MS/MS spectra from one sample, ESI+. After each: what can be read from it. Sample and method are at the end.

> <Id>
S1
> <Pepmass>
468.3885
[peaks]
mass=89.059 | abundance=13; mass=133.082 | abundance=14; mass=177.110 | abundance=10; mass=257.246 | abundance=15 | id=C16H33O2+; mass=283.173 | abundance=19 | id=C12H27O7+; mass=284.177 | abundance=10; mass=301.055 | abundance=8; mass=451.362 | abundance=100 | id=C24H51O7+;
mass=452.364 | abundance=25; mass=468.388 | abundance=57
ID: Ion formula probably C24H54NO7+. The call may need more than this one scan. (p = 0.61). tR 2.9 min.

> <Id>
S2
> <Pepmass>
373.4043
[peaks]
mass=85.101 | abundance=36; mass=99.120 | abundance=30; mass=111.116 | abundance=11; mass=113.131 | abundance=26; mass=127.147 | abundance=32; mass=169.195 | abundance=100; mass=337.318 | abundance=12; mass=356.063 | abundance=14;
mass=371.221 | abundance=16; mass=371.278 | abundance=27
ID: Low-mass fragments fit 169.195 C12H25+, 127.147 C9H19+, 111.116 C8H15+, 85.101 C6H13+. No confident formula. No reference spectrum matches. tR 2.9 min.

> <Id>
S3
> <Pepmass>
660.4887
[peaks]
mass=103.074 | abundance=15 | id=C5H11O2+; mass=117.091 | abundance=29 | id=C6H13O2+; mass=161.116 | abundance=11 | id=C8H17O3+; mass=175.133 | abundance=15 | id=C9H19O3+; mass=209.115 | abundance=12; mass=219.159 | abundance=8 | id=C11H23O4+; mass=277.205 | abundance=7 | id=C17H27NO2+•; mass=643.456 | abundance=20;
mass=658.470 | abundance=18; mass=660.486 | abundance=100 | id=C32H70NO12+ (precursor)
ID: Ion formula probably C32H70NO12+. (p = 0.79). tR 2.6 min.

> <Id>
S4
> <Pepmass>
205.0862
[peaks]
mass=95.086 | abundance=5; mass=115.078 | abundance=4; mass=149.024 | abundance=100 | id=C8H5O3+; mass=150.026 | abundance=14; mass=164.118 | abundance=5; mass=167.031 | abundance=10; mass=171.017 | abundance=9
ID: Ion formula C12H13O3+; adduct and structure open. (p = 0.97). tR 2.8 min.
Candidates for C12H14O4 [M+H-H2O]+, with the chance of each: Diethyl phthalate, CCOC(=O)c1ccccc1C(=O)OCC 0.30; none of these 0.70

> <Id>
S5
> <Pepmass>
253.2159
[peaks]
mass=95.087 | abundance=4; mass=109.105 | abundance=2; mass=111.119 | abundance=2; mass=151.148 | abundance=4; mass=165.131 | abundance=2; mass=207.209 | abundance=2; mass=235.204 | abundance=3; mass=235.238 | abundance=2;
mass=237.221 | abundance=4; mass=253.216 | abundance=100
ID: Ion formula C16H29O2+; adduct and structure open. tR 2.9 min.

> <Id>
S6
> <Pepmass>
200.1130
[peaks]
mass=75.040 | abundance=20; mass=83.087 | abundance=17; mass=91.038 | abundance=100 | id=C3H7O3+; mass=100.076 | abundance=14; mass=115.073 | abundance=19; mass=166.107 | abundance=41; mass=177.002 | abundance=11
ID: Ion formula probably C6H18NO6+. (p = 0.74). tR 0.9 min.

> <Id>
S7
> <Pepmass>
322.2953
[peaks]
mass=89.061 | abundance=18; mass=133.087 | abundance=7; mass=135.121 | abundance=10; mass=151.096 | abundance=83 | id=C6H15O4+; mass=169.032 | abundance=8; mass=261.209 | abundance=7; mass=280.228 | abundance=6; mass=283.264 | abundance=18;
mass=305.268 | abundance=100 | id=C17H37O4+; mass=306.265 | abundance=23 | id=C16H36NO4+
ID: Ion formula probably C17H40NO4+. (p = 0.61). tR 2.9 min.

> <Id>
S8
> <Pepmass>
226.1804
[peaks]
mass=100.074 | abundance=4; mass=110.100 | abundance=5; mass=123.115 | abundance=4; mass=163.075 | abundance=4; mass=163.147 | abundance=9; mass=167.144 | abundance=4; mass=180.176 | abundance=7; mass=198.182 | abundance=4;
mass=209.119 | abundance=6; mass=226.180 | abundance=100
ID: Ion formula probably C13H24NO2+. tR 2.4 min.

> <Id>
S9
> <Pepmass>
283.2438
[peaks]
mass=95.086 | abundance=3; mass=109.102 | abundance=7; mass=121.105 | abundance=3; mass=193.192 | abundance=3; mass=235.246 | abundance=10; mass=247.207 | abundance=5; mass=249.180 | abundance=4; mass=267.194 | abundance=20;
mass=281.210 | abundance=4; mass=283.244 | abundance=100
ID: Low-mass fragments fit 109.102 C8H13+, 95.086 C7H11+. No confident formula. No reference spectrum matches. tR 2.6 min.

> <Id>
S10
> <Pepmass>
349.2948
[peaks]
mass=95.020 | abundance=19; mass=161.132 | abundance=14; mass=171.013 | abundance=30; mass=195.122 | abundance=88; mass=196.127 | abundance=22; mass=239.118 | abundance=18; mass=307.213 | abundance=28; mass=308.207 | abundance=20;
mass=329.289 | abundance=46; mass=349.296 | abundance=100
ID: Mass differences fit HF to 329.289. Low-mass fragments fit 161.132 C12H17+. No confident formula. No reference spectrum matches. tR 2.9 min.

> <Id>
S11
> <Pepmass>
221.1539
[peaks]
mass=95.085 | abundance=8 | id=C7H11+; mass=123.114 | abundance=7; mass=151.073 | abundance=8; mass=151.107 | abundance=6; mass=165.091 | abundance=100 | id=C10H13O2+; mass=166.096 | abundance=17; mass=167.105 | abundance=6 | id=C10H15O2+; mass=189.054 | abundance=6;
mass=204.080 | abundance=4; mass=221.153 | abundance=52 | id=C14H21O2+ (precursor)
ID: C14H21O2+; most likely C14H20O2 as [M+H]+. No structure assigned. (p = 0.73). tR 2.7 min.
Candidates for C14H20O2 [M+H]+, with the chance of each: 2,2,5,7,8-Pentamethyl-6-chromanol, Cc1c(C)c2c(c(C)c1O)CCC(C)(C)O2 0.16; CC(C)(C)C1=CC(=O)C(C(C)(C)C)=CC1=O 0.07; 2,6-Di-tert-butyl-1,4-benzoquinone, CC(C)(C)C1=CC(=O)C=C(C(C)(C)C)C1=O 0.06; 2,6-di(butan-2-yl)cyclohexa-2,5-diene-1,4-dione, CCC(C)C1=CC(=O)C=C(C(C)CC)C1=O 0.05; none of these 0.66

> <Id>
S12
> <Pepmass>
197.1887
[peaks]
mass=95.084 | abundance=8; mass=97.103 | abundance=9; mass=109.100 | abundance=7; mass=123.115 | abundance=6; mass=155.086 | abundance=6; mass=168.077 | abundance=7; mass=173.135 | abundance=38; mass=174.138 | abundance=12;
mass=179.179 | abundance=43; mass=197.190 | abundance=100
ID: Ion formula probably C13H25O+. tR 2.7 min.

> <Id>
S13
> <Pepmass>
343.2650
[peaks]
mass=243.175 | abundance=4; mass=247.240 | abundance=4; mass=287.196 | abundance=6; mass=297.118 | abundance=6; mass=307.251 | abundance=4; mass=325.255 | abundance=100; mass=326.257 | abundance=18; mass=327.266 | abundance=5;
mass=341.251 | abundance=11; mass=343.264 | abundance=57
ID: Mass differences fit H2O to 325.255. Candidate ion formulas, none certain: C23H35O2+ (score 0.82, explains 36%); C20H39O2S+ (score 0.08, explains 37%). Under C23H35O2+: fragment formulas: 325.255 C23H33O+, 243.175 C17H23O+. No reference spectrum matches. tR 2.6 min.

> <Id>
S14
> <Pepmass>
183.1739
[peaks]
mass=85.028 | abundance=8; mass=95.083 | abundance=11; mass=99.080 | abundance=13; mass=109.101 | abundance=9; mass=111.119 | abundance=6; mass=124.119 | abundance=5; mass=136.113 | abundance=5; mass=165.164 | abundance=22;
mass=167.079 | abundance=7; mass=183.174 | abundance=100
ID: C12H23O+; most likely C12H22O as [M+H]+. No structure assigned. tR 2.6 min.

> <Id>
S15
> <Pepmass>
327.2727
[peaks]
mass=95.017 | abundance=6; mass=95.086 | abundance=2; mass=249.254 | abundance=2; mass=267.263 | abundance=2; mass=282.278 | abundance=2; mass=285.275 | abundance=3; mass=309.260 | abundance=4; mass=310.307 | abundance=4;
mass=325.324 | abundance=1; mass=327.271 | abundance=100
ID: Mass differences fit H2O to 309.260. Low-mass fragments fit 95.086 C7H11+. No confident formula. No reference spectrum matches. tR 2.9 min.

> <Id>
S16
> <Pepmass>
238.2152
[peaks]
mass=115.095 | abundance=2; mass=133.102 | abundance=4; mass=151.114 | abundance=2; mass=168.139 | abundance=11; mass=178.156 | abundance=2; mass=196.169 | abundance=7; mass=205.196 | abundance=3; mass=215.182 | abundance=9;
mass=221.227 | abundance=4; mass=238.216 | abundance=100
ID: Ion formula probably C15H28NO+. A better scan would help confirm this. tR 2.9 min.

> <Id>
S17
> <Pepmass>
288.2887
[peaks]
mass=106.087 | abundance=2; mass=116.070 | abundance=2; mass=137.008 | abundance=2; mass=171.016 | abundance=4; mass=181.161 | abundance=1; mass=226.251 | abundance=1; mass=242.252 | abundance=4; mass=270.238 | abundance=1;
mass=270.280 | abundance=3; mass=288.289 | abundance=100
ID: Ion formula probably C17H38NO2+. tR 2.5 min.

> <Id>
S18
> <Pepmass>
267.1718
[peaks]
mass=98.984 | abundance=100 | id=H4O4P+; mass=135.116 | abundance=3; mass=155.046 | abundance=31 | id=C4H12O4P+; mass=173.061 | abundance=5; mass=177.169 | abundance=4; mass=211.109 | abundance=34 | id=C8H20O4P+ (*OP(=O)(OCCCC)OCCCC); mass=212.114 | abundance=4; mass=249.219 | abundance=3;
mass=251.204 | abundance=3; mass=267.172 | abundance=22 | id=C12H28O4P+ (precursor)
ID: Likely Tributyl phosphate, CCCCOP(=O)(OCCCC)OCCCC (C12H27O4P, [M+H]+). (p = 0.75). tR 2.7 min.
Candidates for C12H27O4P [M+H]+, with the chance of each: Tributyl phosphate, CCCCOP(=O)(OCCCC)OCCCC 0.75; Triisobutyl phosphate, CC(C)COP(=O)(OCC(C)C)OCC(C)C 0.06; none of these 0.19

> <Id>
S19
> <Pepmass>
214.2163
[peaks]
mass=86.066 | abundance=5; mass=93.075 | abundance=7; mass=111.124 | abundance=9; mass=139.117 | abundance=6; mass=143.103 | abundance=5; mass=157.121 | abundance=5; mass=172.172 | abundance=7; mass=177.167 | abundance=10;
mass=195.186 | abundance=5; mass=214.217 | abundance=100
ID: Ion formula probably C13H28NO+. This ion alone may not settle the call. tR 2.7 min.

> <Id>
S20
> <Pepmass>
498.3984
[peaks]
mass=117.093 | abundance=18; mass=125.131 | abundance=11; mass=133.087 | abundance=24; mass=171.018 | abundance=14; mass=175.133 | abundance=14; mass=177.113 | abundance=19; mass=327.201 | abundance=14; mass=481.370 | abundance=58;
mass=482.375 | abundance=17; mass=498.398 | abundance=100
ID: Mass differences fit NH3 to 481.370. Low-mass fragments fit 125.131 C9H17+. No confident formula. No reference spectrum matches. tR 2.8 min.

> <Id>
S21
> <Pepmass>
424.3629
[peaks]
mass=89.058 | abundance=6; mass=133.086 | abundance=13; mass=177.115 | abundance=6; mass=239.149 | abundance=19 | id=C10H23O6+; mass=257.243 | abundance=5; mass=324.326 | abundance=12 | id=C21H42NO+; mass=407.334 | abundance=100 | id=C22H47O6+; mass=408.342 | abundance=26;
mass=409.345 | abundance=5; mass=424.363 | abundance=18 | id=C22H50NO6+ (precursor)
ID: [M+NH4]+ of C22H46O6; probably Laureth-5, CCCCCCCCCCCCOCCOCCOCCOCCOCCO or a near isomer. Likely class: Organooxygen compounds. (p = 0.79). tR 2.9 min.
Candidates for C22H46O6 [M+NH4]+, with the chance of each: Laureth-5, CCCCCCCCCCCCOCCOCCOCCOCCOCCO 0.79; CCCCCCCCC(C)CCOCCOCCOCCOCCOCCO 0.03; none of these 0.18

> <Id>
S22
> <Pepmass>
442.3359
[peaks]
mass=117.091 | abundance=27 | id=C6H13O2+; mass=118.094 | abundance=4; mass=175.132 | abundance=26 | id=C9H19O3+; mass=176.135 | abundance=3; mass=233.176 | abundance=16 | id=C12H25O4+; mass=251.184 | abundance=11 | id=C12H27O5+; mass=425.312 | abundance=100 | id=C21H45O8+; mass=426.316 | abundance=19;
mass=427.317 | abundance=4; mass=442.339 | abundance=34 | id=C21H48NO8+ (precursor)
ID: Tentatively PPG (7), CC(O)COC(C)COC(C)COC(C)COC(C)COC(C)COC(C)CO or a related isomer (C21H44O8, [M+NH4]+). (p = 0.58). tR 2.3 min.
Candidates for C21H44O8 [M+NH4]+, with the chance of each: PPG (7), CC(O)COC(C)COC(C)COC(C)COC(C)COC(C)COC(C)CO 0.12; OCCCOCCCOCCCOCCCOCCCOCCCOCCCO 0.10; CC(O)COCC(C)OCC(C)OCC(C)OCC(C)OCC(C)OCC(C)O 0.05; none of these 0.73

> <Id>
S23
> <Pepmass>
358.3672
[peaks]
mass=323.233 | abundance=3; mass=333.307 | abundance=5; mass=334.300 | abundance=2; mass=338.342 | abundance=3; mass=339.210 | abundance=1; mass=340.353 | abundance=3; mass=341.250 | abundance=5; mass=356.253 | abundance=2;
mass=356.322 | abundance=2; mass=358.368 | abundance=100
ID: Ion formula probably C22H48NO2+. tR 2.8 min.

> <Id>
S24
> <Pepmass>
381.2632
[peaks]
mass=191.143 | abundance=5 | id=C13H19O+; mass=299.236 | abundance=9 | id=C21H31O+; mass=317.250 | abundance=15; mass=327.230 | abundance=13 | id=C22H31O2+; mass=345.243 | abundance=33 | id=C22H33O3+; mass=346.249 | abundance=7; mass=363.251 | abundance=56 | id=C22H35O4+; mass=364.256 | abundance=15;
mass=379.226 | abundance=5; mass=381.262 | abundance=100 | id=C22H37O5+ (precursor)
ID: C22H37O5+; most likely C22H36O5 as [M+H]+. No structure assigned. (p = 0.78). tR 2.6 min.

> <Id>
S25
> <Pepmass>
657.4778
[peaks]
mass=115.075 | abundance=15 | id=C6H11O2+; mass=117.091 | abundance=99 | id=C6H13O2+; mass=118.094 | abundance=11; mass=175.132 | abundance=100 | id=C9H19O3+; mass=233.175 | abundance=83 | id=C12H25O4+; mass=291.214 | abundance=31 | id=C15H31O5+; mass=349.263 | abundance=13; mass=367.266 | abundance=11 | id=C18H39O7+;
mass=407.304 | abundance=11; mass=657.476 | abundance=38 | id=C33H69O12+ (precursor)
ID: Likely PPG (11), CC(O)COC(C)COC(C)COC(C)COC(C)COC(C)COC(C)COC(C)COC(C)COC(C)COC(C)CO (C33H68O12, [M+H]+). (p = 0.79). tR 2.6 min.
Candidates for C33H68O12 [M+H]+, with the chance of each: PPG (11), CC(O)COC(C)COC(C)COC(C)COC(C)COC(C)COC(C)COC(C)COC(C)COC(C)COC(C)CO 0.79; none of these 0.21

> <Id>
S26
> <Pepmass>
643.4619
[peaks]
mass=103.074 | abundance=35 | id=C5H11O2+; mass=117.091 | abundance=100 | id=C6H13O2+; mass=161.116 | abundance=47; mass=171.012 | abundance=30 | id=C3H7O8+; mass=175.133 | abundance=80 | id=C9H19O3+; mass=219.160 | abundance=54 | id=C11H23O4+; mass=233.174 | abundance=39 | id=C12H25O4+; mass=277.200 | abundance=30 | id=C14H29O5+;
mass=391.306 | abundance=29 | id=C21H43O6+; mass=643.457 | abundance=56 | id=C32H67O12+ (precursor)
ID: Ion formula probably C32H67O12+. (p = 0.79). tR 2.6 min.
Candidates for C32H66O12 [M+H]+, with the chance of each: CCOCC(O)COC(C)COC(C)COC(C)COC(C)COC(C)COC(C)COC(C)COC(C)COC(C)CO 0.20; none of these 0.80

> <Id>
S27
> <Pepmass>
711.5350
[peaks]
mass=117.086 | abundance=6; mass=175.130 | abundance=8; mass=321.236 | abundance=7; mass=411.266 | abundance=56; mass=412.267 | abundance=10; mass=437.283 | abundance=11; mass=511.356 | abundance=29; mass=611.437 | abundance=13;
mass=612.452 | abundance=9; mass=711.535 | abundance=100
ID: No confident formula. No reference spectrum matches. tR 2.8 min.

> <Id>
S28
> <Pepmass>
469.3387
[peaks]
mass=103.076 | abundance=62 | id=C5H11O2+; mass=117.091 | abundance=60 | id=C6H13O2+; mass=161.117 | abundance=60 | id=C8H17O3+; mass=175.132 | abundance=62 | id=C9H19O3+; mass=219.159 | abundance=55 | id=C11H23O4+; mass=251.184 | abundance=16 | id=C12H27O5+; mass=277.200 | abundance=46 | id=C14H29O5+; mass=295.211 | abundance=24 | id=C14H31O6+;
mass=353.257 | abundance=21; mass=469.339 | abundance=100 | id=C23H49O9+ (precursor)
ID: Ion formula probably C23H49O9+. (p = 0.59). tR 2.4 min.
Candidates for C23H48O9 [M+H]+, with the chance of each: CCOCC(O)COC(C)COC(C)COC(C)COC(C)COC(C)COC(C)CO 0.32; none of these 0.68

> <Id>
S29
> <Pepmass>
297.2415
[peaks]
mass=95.086 | abundance=7 | id=C7H11+; mass=109.101 | abundance=8 | id=C8H13+; mass=135.119 | abundance=6; mass=213.100 | abundance=6; mass=233.229 | abundance=6; mass=261.220 | abundance=15 | id=C18H29O+; mass=279.232 | abundance=100 | id=C18H31O2+; mass=280.234 | abundance=22;
mass=282.279 | abundance=56; mass=297.243 | abundance=92 | id=C18H33O3+ (precursor)
ID: C18H33O3+; most likely C18H32O3 as [M+H]+. No structure assigned. (p = 0.80). tR 2.6 min.

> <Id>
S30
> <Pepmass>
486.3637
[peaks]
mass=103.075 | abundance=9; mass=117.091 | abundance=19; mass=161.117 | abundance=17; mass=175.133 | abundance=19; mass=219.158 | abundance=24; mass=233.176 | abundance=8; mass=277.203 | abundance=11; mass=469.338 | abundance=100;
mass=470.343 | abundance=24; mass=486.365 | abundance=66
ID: Mass differences fit NH3 to 469.338. Candidate ion formulas, none certain: C27H52NO4S+ (score 0.15, explains 88%). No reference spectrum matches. tR 2.4 min.

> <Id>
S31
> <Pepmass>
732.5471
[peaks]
mass=115.076 | abundance=5 | id=C6H11O2+; mass=117.092 | abundance=25 | id=C6H13O2+; mass=175.134 | abundance=15 | id=C12H17N+•; mass=233.174 | abundance=5 | id=C12H25O4+; mass=291.217 | abundance=7 | id=C15H31O5+; mass=407.301 | abundance=3; mass=715.514 | abundance=7; mass=716.529 | abundance=3;
mass=730.537 | abundance=6; mass=732.546 | abundance=100 | id=C36H78NO13+ (precursor)
ID: Ion formula probably C36H78NO13+. (p = 0.83). tR 2.7 min.

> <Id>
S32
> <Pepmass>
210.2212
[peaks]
mass=85.100 | abundance=100 | id=C6H13+; mass=97.066 | abundance=11; mass=99.119 | abundance=37; mass=113.131 | abundance=41 | id=C8H17+; mass=114.140 | abundance=9; mass=127.149 | abundance=23 | id=C9H19+; mass=138.142 | abundance=10; mass=139.115 | abundance=9;
mass=169.194 | abundance=57 | id=C12H25+; mass=170.199 | abundance=32
ID: Ion formula probably C14H28N+. A better scan would help confirm this. (p = 0.81). tR 2.9 min.

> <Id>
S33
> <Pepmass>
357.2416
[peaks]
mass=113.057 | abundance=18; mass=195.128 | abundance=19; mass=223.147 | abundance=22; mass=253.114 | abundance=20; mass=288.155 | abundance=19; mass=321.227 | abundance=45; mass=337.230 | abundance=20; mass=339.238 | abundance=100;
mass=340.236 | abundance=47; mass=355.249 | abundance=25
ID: Ion formula probably C23H33O3+. tR 2.3 min.

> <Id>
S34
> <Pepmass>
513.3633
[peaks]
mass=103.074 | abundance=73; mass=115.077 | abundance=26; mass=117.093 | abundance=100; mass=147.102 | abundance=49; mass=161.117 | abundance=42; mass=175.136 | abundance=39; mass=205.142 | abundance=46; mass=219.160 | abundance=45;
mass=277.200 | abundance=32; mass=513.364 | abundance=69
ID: Ion formula probably C25H53O10+. tR 2.4 min.

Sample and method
Instrument: maXis
This injection: run type: blank
Dataset: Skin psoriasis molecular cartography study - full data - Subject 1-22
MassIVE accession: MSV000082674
